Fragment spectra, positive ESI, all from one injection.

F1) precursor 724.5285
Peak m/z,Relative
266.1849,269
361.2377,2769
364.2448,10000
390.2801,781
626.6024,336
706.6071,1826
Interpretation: Tentative composition C41H75NO7P+. A better scan would help confirm this. Eluted at 53.2 min.

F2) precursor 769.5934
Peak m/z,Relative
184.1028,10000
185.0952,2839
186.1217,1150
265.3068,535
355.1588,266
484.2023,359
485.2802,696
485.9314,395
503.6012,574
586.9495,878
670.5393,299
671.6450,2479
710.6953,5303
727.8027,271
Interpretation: Tentative composition C44H83NO7P+. The selected precursor is its M+1 isotope peak. Eluted at 53.2 min.

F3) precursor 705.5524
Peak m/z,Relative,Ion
106.9218,359,
184.0728,9443,C5H15NO4P+
185.0768,399,
266.2889,404,
267.2889,806,
314.2752,511,
339.2891,4426,C21H39O3+
340.2920,9614,
341.2952,10000,
342.2981,4307,
364.2602,583,C18H39NO4P+
365.2645,1433,
366.2649,1313,C21H36NO4+
367.2678,687,
Interpretation: Tentatively the lipid PE-Cer 36:1;O3 (C38H77N2O7P, [M+H]+). Estimated probability 0.57. Eluted at 56.4 min.

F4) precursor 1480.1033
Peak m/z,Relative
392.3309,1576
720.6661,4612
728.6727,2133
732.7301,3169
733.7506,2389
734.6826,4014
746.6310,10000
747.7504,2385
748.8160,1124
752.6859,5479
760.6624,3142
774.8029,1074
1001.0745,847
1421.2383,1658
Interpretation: Tentative composition C84H157N2O14P2+. Another ion of the same compound would help confirm this. Much of the strong signal is not assigned to this ion. Eluted at 57.0 min.

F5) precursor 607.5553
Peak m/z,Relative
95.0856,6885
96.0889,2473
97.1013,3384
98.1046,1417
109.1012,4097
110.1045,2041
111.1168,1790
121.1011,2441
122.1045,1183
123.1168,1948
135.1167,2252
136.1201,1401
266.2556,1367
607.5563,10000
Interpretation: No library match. No confident formula. Fragments with one fitting formula: 135.1167 C10H15+, 123.1168 C9H15+, 121.1011 C9H13+, 111.1168 C8H15+, 109.1012 C8H13+, 97.1013 C7H13+, 95.0856 C7H11+. Eluted at 57.6 min.

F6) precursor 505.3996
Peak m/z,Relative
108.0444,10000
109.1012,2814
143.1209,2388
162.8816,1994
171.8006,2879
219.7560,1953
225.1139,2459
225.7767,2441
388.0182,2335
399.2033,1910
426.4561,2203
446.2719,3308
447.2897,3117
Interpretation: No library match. No confident formula. Fragments with one fitting formula: 109.1012 C8H13+, 108.0444 C6H6NO+. Eluted at 58.9 min.

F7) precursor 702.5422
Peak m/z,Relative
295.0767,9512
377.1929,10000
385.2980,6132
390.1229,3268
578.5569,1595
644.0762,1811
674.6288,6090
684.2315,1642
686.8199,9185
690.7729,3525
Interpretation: Tentative composition C39H77NO7P+. A better scan would help confirm this. Eluted at 60.8 min.

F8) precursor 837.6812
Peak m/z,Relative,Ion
291.2299,202,
654.4846,1271,C35H70NNaO6P+
655.7317,283,
656.6555,1042,
657.8015,6406,
659.5300,700,
674.7955,456,
675.7189,2104,
778.6576,10000,
819.7582,247,
Interpretation: Probably SM 42:1;O2, C47H95N2O6P, as [M+Na]+. A better scan would help confirm this. Estimated probability 0.75. Eluted at 62.0 min.

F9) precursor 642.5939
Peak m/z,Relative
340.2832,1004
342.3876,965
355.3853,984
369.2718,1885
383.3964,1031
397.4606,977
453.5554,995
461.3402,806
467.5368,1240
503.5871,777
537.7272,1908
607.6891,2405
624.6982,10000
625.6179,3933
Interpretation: Tentative composition C39H78NO5+. The selected precursor is its M+2 isotope peak. Eluted at 62.3 min.

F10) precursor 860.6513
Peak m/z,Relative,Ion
91.0542,428,C7H7+
93.0698,552,C7H9+
95.0856,505,C7H11+
105.0699,358,
107.0855,363,
119.0851,344,
121.1012,358,
131.0857,324,
133.1012,286,
184.0729,10000,C5H15NO4P+
185.0768,767,
376.3929,1020,C26H50N+
387.2890,6899,C25H39O3+
474.3700,1527,C26H53NO4P+
Interpretation: Tentative composition C51H91NO7P+. Class: Glycerophospholipids. Estimated probability 0.75. Eluted at 62.7 min.

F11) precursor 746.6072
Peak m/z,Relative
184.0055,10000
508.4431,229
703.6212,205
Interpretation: Tentative composition C42H85NO7P+. A better scan would help confirm this. Eluted at 63.1 min.

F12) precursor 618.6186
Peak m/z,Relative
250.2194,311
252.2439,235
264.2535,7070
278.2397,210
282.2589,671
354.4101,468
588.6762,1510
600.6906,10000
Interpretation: Ion formula C41H80NO2+; adduct and structure open. A better scan would help confirm this. Much of the strong signal is not assigned to this ion. Eluted at 63.7 min.

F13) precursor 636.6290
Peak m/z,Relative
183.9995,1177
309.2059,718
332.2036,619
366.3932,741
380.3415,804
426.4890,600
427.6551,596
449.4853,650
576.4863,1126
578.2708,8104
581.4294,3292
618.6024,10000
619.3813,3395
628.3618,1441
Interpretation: Tentative composition C41H82NO3+. A better scan would help confirm this. Eluted at 63.7 min.

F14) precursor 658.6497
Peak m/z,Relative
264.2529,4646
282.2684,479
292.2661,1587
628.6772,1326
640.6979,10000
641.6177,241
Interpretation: Ion formula C44H84NO2+; adduct and structure open. A better scan would help confirm this. Much of the strong signal is not assigned to this ion. Eluted at 64.6 min.

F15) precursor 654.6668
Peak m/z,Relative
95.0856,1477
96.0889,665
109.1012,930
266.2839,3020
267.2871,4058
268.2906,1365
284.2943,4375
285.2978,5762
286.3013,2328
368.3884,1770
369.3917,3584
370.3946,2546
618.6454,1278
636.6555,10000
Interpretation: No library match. No confident formula. Losses from the precursor: H2O to 636.6555, 2 H2O to 618.6454. Fragments with one fitting formula: 109.1012 C8H13+, 95.0856 C7H11+. Eluted at 65.2 min.

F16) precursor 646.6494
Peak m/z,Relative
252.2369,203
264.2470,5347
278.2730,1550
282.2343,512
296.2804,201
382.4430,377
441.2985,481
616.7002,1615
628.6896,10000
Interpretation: Ion formula C43H84NO2+; adduct and structure open. A better scan would help confirm this. Much of the strong signal is not assigned to this ion. Eluted at 65.5 min.

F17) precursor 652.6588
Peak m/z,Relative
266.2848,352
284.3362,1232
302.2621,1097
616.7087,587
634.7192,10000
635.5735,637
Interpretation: Ion formula C42H86NO3+; adduct and structure open. A better scan would help confirm this. Much of the strong signal is not assigned to this ion. Eluted at 65.8 min.

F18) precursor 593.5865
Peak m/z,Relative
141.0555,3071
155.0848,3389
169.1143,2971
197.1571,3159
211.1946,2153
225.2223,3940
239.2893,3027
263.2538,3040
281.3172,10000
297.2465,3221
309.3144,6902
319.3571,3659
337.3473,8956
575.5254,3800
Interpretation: Tentative composition C39H77O3+. Eluted at 65.9 min.

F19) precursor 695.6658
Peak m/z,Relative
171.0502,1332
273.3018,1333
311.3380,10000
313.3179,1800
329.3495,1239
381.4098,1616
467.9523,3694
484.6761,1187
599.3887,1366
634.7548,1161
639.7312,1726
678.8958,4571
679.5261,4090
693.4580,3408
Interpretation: Tentative composition C43H87N2O4+. Another ion of the same compound would help confirm this. Eluted at 66.0 min.

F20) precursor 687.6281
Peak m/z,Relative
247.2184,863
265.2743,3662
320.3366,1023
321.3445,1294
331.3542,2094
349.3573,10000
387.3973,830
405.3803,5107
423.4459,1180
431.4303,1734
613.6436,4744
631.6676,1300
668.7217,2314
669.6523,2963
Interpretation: Ion formula C45H83O4+; adduct and structure open. A better scan would help confirm this. Eluted at 66.0 min.

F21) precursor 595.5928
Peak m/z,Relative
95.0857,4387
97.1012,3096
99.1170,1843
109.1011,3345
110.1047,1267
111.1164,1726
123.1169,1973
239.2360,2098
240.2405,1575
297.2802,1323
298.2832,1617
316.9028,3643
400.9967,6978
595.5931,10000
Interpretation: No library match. No confident formula. Fragments with one fitting formula: 123.1169 C9H15+, 111.1164 C8H15+, 109.1011 C8H13+, 99.1170 C7H15+, 97.1012 C7H13+, 95.0857 C7H11+. Eluted at 66.1 min.

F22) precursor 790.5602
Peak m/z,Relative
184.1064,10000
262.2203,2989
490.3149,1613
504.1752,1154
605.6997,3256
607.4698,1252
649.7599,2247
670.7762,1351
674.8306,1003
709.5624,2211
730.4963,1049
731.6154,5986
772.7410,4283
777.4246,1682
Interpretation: Tentative composition C42H81NO10P+. A better scan would help confirm this. Eluted at 66.4 min.

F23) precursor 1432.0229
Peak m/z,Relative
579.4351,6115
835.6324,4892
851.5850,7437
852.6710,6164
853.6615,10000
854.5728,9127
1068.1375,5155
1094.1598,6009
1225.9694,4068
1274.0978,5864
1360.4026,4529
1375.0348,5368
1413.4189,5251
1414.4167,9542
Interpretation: Tentative composition C77H150NaO17P2+. Much of the strong signal is not assigned to this ion. Eluted at 66.6 min.

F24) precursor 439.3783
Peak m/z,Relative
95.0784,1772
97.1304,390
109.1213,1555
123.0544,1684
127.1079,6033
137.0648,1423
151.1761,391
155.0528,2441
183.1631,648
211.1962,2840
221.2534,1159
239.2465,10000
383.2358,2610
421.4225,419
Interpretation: Tentative composition C27H51O4+. A better scan would help confirm this. Eluted at 66.7 min.

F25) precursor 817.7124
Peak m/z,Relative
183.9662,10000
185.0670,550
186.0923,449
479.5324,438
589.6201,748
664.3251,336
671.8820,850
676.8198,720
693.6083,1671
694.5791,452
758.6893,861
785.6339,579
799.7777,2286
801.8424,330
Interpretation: Tentative composition C47H98N2O6P+. A better scan would help confirm this. Eluted at 66.9 min.

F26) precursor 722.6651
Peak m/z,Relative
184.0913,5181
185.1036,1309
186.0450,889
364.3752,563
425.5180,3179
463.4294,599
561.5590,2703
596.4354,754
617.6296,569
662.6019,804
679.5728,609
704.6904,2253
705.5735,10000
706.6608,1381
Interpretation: Ion formula C45H88NO5+; adduct and structure open. A better scan would help confirm this. Much of the strong signal is not assigned to this ion. Eluted at 67.7 min.

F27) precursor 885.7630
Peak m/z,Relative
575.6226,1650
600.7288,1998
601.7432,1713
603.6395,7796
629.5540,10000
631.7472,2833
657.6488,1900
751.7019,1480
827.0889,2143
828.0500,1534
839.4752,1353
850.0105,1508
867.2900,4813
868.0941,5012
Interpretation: Tentative composition C55H101N2O6+. Another ion of the same compound would help confirm this. Eluted at 68.4 min.

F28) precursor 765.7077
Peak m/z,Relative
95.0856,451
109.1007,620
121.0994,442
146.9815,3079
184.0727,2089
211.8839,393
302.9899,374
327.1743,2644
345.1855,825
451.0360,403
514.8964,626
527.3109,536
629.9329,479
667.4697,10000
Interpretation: Tentative composition C47H93N2O5+. Another ion of the same compound would help confirm this. Much of the strong signal is not assigned to this ion. Eluted at 68.7 min.

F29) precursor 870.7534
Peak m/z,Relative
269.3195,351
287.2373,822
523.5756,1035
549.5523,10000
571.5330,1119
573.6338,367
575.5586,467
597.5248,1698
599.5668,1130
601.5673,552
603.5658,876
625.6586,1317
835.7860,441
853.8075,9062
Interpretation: Tentative composition C55H100NO6+. Eluted at 69.0 min.

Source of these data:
Organism or sample type: Homo sapiens
Acquired on: LTQ Orbitrap Velos
This injection: strain: Calu-3; method: lipidomics LC-MS/MS, positive mode, C18 column, LTQ Orbitrap Velos; treatment: pandemic H1N1 influenza virus (Cal04); extract: MPLEx chloroform/methanol, organic phase (lipids); material: cultured lung cells, lipid extract; time: 24 h
Dataset: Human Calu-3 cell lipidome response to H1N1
